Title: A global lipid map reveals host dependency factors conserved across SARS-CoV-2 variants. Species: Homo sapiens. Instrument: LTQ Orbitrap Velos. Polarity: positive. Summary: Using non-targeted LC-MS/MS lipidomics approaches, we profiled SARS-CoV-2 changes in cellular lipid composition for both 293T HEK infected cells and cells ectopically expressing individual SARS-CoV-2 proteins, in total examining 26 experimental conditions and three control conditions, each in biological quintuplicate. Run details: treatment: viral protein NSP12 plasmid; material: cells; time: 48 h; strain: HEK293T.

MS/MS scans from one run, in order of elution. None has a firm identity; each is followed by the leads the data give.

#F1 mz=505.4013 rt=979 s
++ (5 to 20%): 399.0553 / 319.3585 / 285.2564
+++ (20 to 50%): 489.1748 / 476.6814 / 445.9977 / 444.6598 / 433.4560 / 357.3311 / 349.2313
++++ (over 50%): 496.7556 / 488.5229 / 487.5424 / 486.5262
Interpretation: Ion formula probably C30H53N2O4+. A better scan would help confirm this. Some main peaks are unassigned, so the spectrum may be mixed.

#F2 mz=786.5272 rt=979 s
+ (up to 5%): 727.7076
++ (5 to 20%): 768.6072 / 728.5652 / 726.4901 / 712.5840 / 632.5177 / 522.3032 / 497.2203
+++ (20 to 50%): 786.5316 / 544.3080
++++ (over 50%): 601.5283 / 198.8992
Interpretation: Ion formula probably C40H78NNaO10P+. Another ion of the same compound would help confirm this.

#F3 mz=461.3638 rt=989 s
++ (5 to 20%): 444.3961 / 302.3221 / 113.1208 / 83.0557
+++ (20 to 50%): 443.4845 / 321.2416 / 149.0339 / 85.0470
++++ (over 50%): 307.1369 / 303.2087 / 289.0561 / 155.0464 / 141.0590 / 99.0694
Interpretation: Ion formula C29H49O4+; adduct and structure open. A better scan would help confirm this. Some main peaks are unassigned, so the spectrum may be mixed.

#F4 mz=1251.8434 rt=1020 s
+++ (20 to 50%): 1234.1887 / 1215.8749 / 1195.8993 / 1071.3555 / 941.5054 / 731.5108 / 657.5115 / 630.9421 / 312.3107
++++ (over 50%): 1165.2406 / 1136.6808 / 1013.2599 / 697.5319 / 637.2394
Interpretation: Ion formula probably C63H112N12NaO12+. Another ion of the same compound would help confirm this. Some main peaks are unassigned, so the spectrum may be mixed.

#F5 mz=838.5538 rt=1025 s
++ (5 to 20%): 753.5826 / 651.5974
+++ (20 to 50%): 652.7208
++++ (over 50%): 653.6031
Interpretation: Ion formula probably C46H79NO10P+. The selected precursor is its M+2 isotope peak.

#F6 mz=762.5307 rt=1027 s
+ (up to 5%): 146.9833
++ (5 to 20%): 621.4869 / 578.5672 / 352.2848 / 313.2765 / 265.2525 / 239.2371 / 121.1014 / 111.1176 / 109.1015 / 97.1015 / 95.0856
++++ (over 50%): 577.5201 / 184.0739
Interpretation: A weak lead: PS 34:1, C40H76NO10P, [M+H]+. Estimated probability 0.50.
Peak formulas, by exact mass: 95.0856 C7H11+; 97.1015 C7H13+; 109.1015 C8H13+; 111.1176 C8H15+; 121.1014 C9H13+; 184.0739 C5H15NO4P+; 239.2371 C16H31O+; 577.5201 C37H69O4+; 621.4869 C34H70O7P+

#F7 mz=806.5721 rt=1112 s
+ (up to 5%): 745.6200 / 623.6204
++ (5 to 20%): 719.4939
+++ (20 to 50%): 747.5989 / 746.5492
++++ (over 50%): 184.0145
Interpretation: Ion C46H81NO8P+, likely [M+H]+ of C46H80NO8P; structure open. Likely class: Glycerophospholipids. A better scan would help confirm this. Estimated probability 0.84.
Peak formulas, by exact mass: 746.5492 C44H77NO6P+ (loss of C2H4O2)

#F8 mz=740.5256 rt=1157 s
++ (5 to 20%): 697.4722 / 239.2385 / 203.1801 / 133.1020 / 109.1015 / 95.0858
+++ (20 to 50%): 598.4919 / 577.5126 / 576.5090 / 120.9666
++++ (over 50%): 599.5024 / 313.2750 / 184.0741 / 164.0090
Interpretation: Ion formula C41H75NO8P+; adduct and structure open.

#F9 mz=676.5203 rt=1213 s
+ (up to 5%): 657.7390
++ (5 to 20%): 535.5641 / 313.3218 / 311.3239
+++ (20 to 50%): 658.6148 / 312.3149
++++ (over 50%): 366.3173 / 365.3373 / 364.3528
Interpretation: Ion formula probably C37H73NO7P+. The selected precursor is its M+2 isotope peak.

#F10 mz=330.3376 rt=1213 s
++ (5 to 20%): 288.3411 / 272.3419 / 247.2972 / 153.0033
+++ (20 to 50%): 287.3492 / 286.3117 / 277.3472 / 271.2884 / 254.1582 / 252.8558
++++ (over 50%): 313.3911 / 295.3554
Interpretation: Ion formula probably C20H44NO2+. Some main peaks are unassigned, so the spectrum may be mixed.

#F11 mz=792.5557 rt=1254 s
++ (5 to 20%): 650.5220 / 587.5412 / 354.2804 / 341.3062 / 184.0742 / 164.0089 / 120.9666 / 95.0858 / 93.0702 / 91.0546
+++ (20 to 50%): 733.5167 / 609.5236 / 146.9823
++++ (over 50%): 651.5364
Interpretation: Ion formula probably C45H79NO8P+. Likely class: Glycerophospholipids. Estimated probability 0.88.
Peak formulas, by exact mass: 91.0546 C7H7+; 93.0702 C7H9+; 95.0858 C7H11+; 184.0742 C5H15NO4P+; 341.3062 C21H41O3+; 354.2804 C24H36NO+; 587.5412 C39H71O3+; 651.5364 C43H71O4+

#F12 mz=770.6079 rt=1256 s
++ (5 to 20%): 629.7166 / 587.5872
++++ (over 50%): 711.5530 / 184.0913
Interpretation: Ion formula probably C44H85NO7P+. A better scan would help confirm this.

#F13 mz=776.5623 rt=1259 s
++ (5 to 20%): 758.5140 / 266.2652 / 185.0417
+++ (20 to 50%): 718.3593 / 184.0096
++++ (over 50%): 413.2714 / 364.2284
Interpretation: Ion formula probably C45H79NO7P+. A better scan would help confirm this. Estimated probability 0.70.
Peak formulas, by exact mass: 364.2284 C24H30NO2+; 413.2714 C26H37O4+

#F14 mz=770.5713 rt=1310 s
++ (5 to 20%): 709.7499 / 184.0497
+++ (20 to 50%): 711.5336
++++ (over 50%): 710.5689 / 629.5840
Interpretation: Ion formula C43H81NO8P+; adduct and structure open. A better scan would help confirm this.

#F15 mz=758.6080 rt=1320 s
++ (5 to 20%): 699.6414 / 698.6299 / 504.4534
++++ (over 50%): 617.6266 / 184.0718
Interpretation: Ion formula probably C43H85NO7P+.
